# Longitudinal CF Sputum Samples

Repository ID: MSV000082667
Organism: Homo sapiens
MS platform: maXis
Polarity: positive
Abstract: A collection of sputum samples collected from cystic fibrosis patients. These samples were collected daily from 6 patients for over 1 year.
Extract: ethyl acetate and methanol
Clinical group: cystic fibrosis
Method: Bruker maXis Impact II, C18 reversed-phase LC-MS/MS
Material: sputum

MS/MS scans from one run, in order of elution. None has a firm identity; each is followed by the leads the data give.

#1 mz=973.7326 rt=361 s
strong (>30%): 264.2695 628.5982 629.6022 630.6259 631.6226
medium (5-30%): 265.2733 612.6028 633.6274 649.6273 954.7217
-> Likely the lipid Hex2Cer 42:2;O2 (C54H101NO13, [M+H]+). What was isolated is the M+1 isotope of that ion.

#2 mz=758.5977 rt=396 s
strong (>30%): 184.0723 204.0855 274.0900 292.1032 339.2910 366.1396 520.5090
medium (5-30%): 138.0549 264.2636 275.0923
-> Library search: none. Formula: undetermined. Small ions: 138.0549 C7H8NO2+.

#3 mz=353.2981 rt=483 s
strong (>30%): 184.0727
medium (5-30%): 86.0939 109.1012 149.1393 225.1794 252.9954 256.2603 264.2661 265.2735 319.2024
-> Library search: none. Formula: undetermined. Small ions: 149.1393 C5H17N4O+, 109.1012 C8H13+.
